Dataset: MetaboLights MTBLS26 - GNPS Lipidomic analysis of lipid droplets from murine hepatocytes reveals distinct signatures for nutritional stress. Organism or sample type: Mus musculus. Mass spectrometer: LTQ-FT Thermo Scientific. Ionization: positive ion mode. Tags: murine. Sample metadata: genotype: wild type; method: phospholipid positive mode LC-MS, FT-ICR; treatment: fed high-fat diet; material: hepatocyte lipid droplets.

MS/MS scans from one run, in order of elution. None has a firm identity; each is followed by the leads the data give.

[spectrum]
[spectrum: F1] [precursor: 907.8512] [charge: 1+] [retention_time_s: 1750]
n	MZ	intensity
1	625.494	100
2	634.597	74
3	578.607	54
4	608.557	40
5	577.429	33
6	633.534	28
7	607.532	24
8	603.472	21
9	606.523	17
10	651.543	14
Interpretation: Ion formula probably C57H112NO6+. The selected precursor is its M+1 isotope peak.

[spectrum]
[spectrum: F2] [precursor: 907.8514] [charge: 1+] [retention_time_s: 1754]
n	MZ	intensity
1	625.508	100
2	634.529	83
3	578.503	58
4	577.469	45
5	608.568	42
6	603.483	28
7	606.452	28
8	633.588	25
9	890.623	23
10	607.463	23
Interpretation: Ion formula probably C57H112NO6+. The selected precursor is its M+1 isotope peak.

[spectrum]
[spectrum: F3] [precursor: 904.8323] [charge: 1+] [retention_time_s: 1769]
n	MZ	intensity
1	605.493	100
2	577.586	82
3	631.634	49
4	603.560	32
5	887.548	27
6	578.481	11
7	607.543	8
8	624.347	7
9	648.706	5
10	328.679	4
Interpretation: Ion formula probably C57H110NO6+. This scan alone may not settle the call. (p = 0.72).
Assigned peaks: 577.586 = C39H77O2+ | 578.481 = C35H64NO5+ | 603.560 = C36H75O6+ | 631.634 = C43H83O2+ | 648.706 = C44H90NO+

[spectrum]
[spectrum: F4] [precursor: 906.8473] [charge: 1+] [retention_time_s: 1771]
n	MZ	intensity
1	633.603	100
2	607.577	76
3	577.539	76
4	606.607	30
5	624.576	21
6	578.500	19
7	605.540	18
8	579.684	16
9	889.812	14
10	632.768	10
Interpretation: Ion formula probably C57H112NO6+. Likely class: Glycerolipids. (p = 0.74)

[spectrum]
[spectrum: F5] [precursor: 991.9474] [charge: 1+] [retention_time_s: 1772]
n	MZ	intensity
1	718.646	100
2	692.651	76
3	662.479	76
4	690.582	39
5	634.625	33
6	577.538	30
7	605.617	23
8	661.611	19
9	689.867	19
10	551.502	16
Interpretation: Ion formula probably C63H124NO6+. The selected precursor is its M+1 isotope peak. (p = 0.57)

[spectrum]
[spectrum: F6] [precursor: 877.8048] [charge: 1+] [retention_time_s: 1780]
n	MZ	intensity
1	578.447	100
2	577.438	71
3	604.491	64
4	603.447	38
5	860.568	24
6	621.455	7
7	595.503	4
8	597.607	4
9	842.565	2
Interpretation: Ion formula probably C55H106NO6+. The selected precursor is its M+1 isotope peak.

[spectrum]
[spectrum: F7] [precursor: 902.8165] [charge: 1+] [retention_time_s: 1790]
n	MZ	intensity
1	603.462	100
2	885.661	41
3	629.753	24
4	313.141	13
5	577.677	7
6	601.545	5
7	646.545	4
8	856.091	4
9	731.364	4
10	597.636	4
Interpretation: Ion formula probably C57H108NO6+. Much of the strong signal is not assigned to this ion.

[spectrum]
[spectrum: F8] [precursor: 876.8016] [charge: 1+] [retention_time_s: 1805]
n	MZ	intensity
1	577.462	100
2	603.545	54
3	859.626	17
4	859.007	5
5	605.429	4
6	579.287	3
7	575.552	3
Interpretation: Ion formula probably C55H106NO6+. Much of the strong signal is not assigned to this ion.

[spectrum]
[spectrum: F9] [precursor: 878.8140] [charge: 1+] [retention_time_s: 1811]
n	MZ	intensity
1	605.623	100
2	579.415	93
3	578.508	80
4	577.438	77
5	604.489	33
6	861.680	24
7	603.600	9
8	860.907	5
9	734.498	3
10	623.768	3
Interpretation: Ion formula probably C55H108NO6+. This scan alone may not settle the call. Much of the strong signal is not assigned to this ion.

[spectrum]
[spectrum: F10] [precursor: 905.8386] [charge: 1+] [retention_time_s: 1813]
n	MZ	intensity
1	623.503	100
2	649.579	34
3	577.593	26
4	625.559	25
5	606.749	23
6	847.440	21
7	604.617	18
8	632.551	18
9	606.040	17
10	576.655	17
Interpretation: Ion formula probably C57H110NO6+. The selected precursor is its M+1 isotope peak.

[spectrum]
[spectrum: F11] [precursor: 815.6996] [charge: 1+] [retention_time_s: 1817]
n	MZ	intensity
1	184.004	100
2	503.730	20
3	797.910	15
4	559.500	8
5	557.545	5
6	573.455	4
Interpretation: Ion formula probably C47H96N2O6P+.

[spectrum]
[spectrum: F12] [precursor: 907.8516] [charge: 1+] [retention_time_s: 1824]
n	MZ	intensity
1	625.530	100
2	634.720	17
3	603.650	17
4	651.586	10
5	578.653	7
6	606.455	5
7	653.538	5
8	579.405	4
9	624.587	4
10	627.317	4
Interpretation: Ion formula probably C57H112NO6+. The selected precursor is its M+1 isotope peak. (p = 0.60)

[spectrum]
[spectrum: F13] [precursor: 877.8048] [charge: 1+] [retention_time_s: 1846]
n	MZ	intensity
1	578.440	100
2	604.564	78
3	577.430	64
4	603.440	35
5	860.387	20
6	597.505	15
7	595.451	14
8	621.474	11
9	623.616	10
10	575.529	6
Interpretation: Ion formula probably C55H106NO6+. The selected precursor is its M+1 isotope peak.

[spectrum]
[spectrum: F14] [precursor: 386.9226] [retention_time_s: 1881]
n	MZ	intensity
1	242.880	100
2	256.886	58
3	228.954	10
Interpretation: Likely inorganic or metal-containing ion. This scan alone may not settle the call. (p = 0.77)

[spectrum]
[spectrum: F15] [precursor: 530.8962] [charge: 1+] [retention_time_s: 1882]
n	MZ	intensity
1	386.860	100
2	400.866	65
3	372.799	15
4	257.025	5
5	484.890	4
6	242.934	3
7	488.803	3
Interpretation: Likely inorganic or metal-containing ion. (p = 0.65)

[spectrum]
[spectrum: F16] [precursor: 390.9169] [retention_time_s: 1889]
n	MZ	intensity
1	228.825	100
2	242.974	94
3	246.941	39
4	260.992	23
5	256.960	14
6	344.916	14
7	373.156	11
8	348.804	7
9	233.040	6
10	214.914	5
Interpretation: Likely inorganic or metal-containing ion. (p = 0.65)

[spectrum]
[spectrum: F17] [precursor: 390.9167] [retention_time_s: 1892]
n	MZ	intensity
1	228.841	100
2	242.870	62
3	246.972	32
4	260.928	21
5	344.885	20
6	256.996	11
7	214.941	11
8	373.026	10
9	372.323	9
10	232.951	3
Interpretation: Likely inorganic or metal-containing ion. (p = 0.65)

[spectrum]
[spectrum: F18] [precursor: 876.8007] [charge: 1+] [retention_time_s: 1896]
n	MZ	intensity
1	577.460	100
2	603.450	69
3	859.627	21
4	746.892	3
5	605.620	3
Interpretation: Ion formula probably C55H106NO6+. This scan alone may not settle the call. Much of the strong signal is not assigned to this ion.

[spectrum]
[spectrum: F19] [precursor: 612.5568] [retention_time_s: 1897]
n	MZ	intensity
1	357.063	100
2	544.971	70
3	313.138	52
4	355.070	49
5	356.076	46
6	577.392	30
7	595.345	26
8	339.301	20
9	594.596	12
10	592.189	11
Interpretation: Ion formula probably C37H74NO5+. This scan alone may not settle the call. Much of the strong signal is not assigned to this ion.

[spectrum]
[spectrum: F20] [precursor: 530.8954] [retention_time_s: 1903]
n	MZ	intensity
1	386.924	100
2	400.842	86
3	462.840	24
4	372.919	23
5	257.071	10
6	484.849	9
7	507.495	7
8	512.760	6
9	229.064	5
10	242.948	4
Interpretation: Likely inorganic or metal-containing ion. (p = 0.65)

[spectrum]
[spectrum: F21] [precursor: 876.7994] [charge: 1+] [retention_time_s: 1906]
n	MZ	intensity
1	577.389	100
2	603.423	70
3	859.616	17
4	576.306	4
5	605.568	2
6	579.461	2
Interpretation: Ion formula probably C55H106NO6+. This scan alone may not settle the call. Much of the strong signal is not assigned to this ion.

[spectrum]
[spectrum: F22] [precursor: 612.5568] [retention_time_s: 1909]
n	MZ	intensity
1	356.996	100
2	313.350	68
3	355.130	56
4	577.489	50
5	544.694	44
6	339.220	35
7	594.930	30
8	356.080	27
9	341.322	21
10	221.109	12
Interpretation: Ion formula probably C37H74NO5+. This scan alone may not settle the call. Much of the strong signal is not assigned to this ion.

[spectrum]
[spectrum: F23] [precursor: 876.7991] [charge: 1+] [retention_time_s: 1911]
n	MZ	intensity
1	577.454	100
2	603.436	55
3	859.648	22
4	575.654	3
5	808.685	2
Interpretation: Ion formula probably C55H106NO6+. This scan alone may not settle the call. Much of the strong signal is not assigned to this ion.

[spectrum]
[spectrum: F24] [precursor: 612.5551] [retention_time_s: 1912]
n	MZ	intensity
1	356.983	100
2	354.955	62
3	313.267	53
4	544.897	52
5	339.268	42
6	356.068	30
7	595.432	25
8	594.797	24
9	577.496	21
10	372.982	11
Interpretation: Ion formula probably C37H74NO5+. Much of the strong signal is not assigned to this ion.

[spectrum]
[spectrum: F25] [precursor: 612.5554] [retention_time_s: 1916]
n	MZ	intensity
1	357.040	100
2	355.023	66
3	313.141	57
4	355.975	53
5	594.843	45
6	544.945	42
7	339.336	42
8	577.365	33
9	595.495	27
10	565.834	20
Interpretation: Ion formula probably C37H74NO5+. This scan alone may not settle the call. Much of the strong signal is not assigned to this ion.

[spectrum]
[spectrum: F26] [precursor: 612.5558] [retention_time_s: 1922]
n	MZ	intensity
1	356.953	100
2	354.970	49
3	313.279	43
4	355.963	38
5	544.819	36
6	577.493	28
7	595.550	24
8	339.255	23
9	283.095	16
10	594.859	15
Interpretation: Ion formula probably C37H74NO5+. Much of the strong signal is not assigned to this ion.

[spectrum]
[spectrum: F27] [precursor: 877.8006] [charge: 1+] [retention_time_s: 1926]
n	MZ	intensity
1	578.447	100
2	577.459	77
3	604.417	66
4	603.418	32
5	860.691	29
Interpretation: Ion formula probably C55H106NO6+. The selected precursor is its M+1 isotope peak.

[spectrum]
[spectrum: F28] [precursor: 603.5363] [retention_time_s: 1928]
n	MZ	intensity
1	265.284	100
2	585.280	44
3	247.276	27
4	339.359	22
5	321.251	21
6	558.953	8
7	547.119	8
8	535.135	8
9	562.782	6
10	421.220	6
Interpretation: Ion formula probably C39H71O4+. This scan alone may not settle the call. Much of the strong signal is not assigned to this ion.

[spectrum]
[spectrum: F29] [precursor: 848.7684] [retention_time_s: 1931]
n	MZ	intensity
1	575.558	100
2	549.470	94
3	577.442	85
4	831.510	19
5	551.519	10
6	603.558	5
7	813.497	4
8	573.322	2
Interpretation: Ion formula probably C53H102NO6+. (p = 0.57).
Assigned peaks: 603.558 = C36H75O6+

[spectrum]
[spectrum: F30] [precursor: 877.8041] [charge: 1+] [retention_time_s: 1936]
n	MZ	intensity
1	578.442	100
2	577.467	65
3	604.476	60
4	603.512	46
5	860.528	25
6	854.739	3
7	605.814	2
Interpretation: Ion formula probably C55H106NO6+. The selected precursor is its M+1 isotope peak.
